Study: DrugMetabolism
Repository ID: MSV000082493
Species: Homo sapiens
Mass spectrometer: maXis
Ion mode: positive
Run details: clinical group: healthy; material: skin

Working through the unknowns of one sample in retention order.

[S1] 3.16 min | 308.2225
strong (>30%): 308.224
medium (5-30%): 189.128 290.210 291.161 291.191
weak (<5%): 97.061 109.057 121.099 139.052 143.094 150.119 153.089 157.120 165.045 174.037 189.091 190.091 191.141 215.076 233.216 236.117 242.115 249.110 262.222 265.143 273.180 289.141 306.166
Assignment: Ion formula probably C18H30NO3+.

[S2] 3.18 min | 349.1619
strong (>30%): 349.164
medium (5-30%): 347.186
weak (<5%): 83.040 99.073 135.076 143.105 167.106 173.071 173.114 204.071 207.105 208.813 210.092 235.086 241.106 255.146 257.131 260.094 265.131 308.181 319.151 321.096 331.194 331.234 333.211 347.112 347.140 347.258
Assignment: Precursor loses CH2O to 319.151.

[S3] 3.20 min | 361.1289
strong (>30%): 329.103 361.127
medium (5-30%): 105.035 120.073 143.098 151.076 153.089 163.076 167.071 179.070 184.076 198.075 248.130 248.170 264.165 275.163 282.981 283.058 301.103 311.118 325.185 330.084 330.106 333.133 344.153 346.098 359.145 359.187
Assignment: Ion formula probably C19H21O7+. Estimated probability 0.59.
Fragment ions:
  361.127 precursor
  333.133 C18H21O6+ loss of CO
  329.103 C18H17O6+ loss of CH4O
  301.103 C17H17O5+ loss of C2H4O2
  283.058 C16H11O5+ loss of C3H10O2
  179.070 C10H11O3+ loss of C9H10O4
  167.071 C9H11O3+ loss of C10H10O4
  163.076 C10H11O2+ loss of C9H10O5
  153.089 C9H13O2+
  151.076 C9H11O2+
  105.035 C7H5O+

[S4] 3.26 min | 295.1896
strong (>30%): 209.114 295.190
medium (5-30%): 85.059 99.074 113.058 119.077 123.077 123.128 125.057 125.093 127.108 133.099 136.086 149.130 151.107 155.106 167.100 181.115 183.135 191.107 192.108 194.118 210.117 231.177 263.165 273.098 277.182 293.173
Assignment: Ion formula probably C17H27O4+. Estimated probability 0.61.
Fragment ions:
  295.190 precursor
  263.165 C16H23O3+ loss of CH4O
  209.114 C12H17O3+ loss of C5H10O
  191.107 C12H15O2+ loss of C5H12O2
  155.106 C9H15O2+ loss of C8H12O2
  133.099 C10H13+ loss of C7H14O4
  113.058 C6H9O2+ loss of C11H18O2

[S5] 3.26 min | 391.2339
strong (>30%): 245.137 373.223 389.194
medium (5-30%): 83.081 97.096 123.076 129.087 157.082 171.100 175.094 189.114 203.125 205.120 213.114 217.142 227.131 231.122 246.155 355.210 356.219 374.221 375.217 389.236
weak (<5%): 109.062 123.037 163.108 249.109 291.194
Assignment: Precursor loses H2O to 373.223, 2 H2O to 355.210.

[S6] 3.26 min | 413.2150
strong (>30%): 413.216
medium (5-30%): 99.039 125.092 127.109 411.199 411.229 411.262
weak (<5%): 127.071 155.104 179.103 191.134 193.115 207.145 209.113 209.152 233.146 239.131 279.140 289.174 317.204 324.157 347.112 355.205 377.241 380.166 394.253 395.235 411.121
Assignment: Ion formula C19H34NaO8+; adduct and structure open. Another ion of the same compound would help confirm this.

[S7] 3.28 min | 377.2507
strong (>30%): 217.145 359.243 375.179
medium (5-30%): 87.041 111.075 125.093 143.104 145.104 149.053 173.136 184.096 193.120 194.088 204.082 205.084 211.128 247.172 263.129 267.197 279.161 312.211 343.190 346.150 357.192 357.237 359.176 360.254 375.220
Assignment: Ion formula C19H37O7+; adduct and structure open. This scan alone may not settle the call.

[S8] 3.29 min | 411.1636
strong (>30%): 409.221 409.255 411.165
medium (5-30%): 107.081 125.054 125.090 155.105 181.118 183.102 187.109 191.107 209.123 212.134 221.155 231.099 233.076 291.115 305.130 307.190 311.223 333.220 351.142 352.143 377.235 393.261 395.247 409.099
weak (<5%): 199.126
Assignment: Ion formula probably C18H28NaO9+. This scan alone may not settle the call.

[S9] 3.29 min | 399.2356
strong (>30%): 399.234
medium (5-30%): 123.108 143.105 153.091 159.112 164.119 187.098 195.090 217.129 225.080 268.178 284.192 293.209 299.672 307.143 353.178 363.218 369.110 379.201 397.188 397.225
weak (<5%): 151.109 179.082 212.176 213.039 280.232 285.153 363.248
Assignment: Ion formula C19H36NaO7+; adduct and structure open. Another ion of the same compound would help confirm this.

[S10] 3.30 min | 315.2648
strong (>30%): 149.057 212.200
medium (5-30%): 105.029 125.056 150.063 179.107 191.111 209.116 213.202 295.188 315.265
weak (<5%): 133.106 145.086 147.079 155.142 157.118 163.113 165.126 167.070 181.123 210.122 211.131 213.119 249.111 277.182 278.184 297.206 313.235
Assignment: Ion formula C17H35N2O3+; adduct and structure open. This scan alone may not settle the call. Some main peaks are unassigned, so the spectrum may be mixed.

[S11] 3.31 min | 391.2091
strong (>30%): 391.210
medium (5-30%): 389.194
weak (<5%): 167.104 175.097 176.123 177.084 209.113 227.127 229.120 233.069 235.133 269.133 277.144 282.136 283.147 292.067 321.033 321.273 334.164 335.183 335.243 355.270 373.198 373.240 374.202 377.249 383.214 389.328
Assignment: Ion formula probably C20H32NaO6+.

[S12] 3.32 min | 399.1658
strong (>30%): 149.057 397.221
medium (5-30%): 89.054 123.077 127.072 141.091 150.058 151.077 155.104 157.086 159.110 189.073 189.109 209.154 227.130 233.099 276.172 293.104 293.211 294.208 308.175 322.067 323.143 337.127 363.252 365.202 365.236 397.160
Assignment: Ion formula C19H27O9+; adduct and structure open. This scan alone may not settle the call. Some main peaks are unassigned, so the spectrum may be mixed.

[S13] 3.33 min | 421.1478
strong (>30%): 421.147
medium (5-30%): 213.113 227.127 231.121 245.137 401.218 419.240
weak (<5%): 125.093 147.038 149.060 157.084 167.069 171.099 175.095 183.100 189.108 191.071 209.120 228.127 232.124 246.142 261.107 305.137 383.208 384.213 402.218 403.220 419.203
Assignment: Likely formula C19H26O9 ([M+Na]+, ion C19H26NaO9+). Likely class: Benzene and substituted derivatives. Another ion of the same compound would help confirm this. Estimated probability 0.86.
Fragment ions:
  421.147 precursor
  261.107 C13H18NaO4+ loss of C6H8O5
  227.127 C12H19O4+ loss of C7H7NaO5
  213.113 C11H17O4+
  191.071 C11H11O3+
  175.095 C8H15O4+
  149.060 C9H9O2+
  125.093 C6H14NaO+

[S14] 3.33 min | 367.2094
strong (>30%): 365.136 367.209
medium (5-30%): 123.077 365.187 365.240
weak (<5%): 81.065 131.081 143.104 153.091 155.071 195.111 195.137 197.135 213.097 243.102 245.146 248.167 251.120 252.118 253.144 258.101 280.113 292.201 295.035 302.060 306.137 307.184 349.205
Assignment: Ion formula probably C18H32NaO6+. This spectrum alone may not be enough to confirm it.

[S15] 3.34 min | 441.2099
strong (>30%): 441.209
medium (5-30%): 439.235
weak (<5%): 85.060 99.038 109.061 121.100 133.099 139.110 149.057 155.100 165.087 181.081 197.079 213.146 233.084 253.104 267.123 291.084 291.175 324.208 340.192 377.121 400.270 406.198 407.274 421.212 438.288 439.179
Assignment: Ion formula C20H34NaO9+; adduct and structure open. This scan alone may not settle the call.

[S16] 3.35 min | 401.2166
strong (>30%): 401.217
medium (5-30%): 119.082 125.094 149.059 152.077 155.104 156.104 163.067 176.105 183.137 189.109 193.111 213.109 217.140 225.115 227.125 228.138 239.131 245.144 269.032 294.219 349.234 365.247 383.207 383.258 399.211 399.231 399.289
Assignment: Ion formula probably C20H33O8+. Another ion of the same compound would help confirm this.

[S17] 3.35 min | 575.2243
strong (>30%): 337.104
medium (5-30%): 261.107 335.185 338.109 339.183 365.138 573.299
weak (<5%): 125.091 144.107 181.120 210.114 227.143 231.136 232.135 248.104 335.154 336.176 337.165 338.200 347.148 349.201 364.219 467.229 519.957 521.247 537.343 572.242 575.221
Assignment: Likely formula C31H36O9 ([M+Na]+, ion C31H36NaO9+). This scan alone may not settle the call. Estimated probability 0.73.
Fragment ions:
  575.221 precursor
  365.138 C22H21O5+
  349.201 C20H29O5+
  337.165 C18H25O6+
  335.185 C19H27O5+
  261.107 C13H18NaO4+

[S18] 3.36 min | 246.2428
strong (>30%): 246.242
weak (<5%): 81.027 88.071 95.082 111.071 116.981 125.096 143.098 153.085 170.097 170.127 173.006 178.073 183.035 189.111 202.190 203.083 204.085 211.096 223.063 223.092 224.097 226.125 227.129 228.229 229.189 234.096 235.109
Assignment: Ion formula probably C14H32NO2+. This scan alone may not settle the call.

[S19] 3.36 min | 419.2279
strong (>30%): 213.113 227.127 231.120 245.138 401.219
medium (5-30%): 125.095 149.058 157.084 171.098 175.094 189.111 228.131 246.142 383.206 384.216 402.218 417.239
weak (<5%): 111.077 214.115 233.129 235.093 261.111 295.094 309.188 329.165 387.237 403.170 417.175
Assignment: Ion formula probably C20H35O9+.
Fragment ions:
  401.219 C20H33O8+ loss of H2O
  383.206 C20H31O7+ loss of 2 H2O
  245.138 C12H21O5+ loss of C8H14O4
  231.120 C11H19O5+ loss of C9H16O4
  227.127 C12H19O4+ loss of C8H16O5
  213.113 C11H17O4+
  189.111 C9H17O4+
  175.094 C8H15O4+
  157.084 C8H13O3+
  149.058 C9H9O2+
  125.095 C8H13O+
